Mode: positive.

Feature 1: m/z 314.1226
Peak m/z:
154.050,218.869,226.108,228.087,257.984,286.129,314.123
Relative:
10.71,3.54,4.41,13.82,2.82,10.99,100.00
Losses from the precursor: CO to 286.129. Small ions: 154.050 C7H8NO3+. Tentative formulas, best first: C14H20NO7+ (78% of fragment height). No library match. Eluted at 0.6 min.

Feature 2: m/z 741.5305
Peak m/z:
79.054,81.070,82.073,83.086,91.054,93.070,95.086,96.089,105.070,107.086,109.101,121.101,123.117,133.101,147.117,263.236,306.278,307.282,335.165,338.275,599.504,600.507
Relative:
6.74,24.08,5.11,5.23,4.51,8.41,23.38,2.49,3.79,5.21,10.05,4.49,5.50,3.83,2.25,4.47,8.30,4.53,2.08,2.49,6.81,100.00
The ion is C41H75NO8P+. The selected precursor is its M+1 isotope peak. Eluted at 5.0 min.

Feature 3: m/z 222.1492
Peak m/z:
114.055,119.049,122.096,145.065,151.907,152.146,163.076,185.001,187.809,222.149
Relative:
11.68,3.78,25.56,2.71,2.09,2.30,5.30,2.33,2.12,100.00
Losses from the precursor: C3H9N to 163.076. Best ion formula, uncertain: C13H20NO2+. Eluted at 1.7 min.

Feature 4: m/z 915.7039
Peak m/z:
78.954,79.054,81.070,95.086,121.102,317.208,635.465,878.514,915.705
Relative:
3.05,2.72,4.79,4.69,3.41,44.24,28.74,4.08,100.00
Fragment formulas: 317.208 C18H30NaO3+, 95.086 C7H11+, 81.070 C6H9+. Best ion formula, uncertain: C57H96NaO7+. Eluted at 7.6 min.

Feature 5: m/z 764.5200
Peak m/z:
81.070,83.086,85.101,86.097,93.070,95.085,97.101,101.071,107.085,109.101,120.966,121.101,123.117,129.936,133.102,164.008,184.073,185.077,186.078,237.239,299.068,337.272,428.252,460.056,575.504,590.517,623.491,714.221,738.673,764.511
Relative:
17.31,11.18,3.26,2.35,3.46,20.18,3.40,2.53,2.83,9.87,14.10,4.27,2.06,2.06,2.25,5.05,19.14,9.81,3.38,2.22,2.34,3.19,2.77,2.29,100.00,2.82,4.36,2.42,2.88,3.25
Main product ions: 575.504 C37H67O4+, 184.073 C5H15NO4P+, 109.101 C8H13+, 95.085 C7H11+, 83.086 C6H11+, 81.070 C6H9+. Tentatively the lipid PE 38:6 (C43H74NO8P, [M+H]+). Eluted at 5.4 min.

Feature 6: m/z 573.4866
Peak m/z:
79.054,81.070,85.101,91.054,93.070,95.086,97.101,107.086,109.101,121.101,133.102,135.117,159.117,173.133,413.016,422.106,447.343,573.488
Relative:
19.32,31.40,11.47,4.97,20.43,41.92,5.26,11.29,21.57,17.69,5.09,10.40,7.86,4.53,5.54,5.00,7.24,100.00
Tentative formulas, best first: C37H65O4+ (88% of fragment height); C32H65N2O6+ (92% of fragment height). If C37H65O4+: peaks explained: 109.101 C8H13+, 95.086 C7H11+, 93.070 C7H9+, 81.070 C6H9+. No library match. Eluted at 5.1 min.

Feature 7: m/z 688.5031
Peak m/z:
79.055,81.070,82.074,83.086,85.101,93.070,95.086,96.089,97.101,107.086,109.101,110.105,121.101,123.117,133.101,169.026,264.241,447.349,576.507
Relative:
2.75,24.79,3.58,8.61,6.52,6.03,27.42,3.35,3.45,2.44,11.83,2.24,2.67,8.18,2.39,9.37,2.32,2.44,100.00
Best ion formula, uncertain: C38H72O8P+. The selected precursor is its M+1 isotope peak. Eluted at 5.2 min.

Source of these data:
Organism: Zea mays
MS platform: Q-Exactive
Preparation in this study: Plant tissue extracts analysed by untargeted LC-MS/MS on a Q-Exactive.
Sample: material: root; treatment: uninoculated control; time: time point T4
Study: Corn Time Laps II
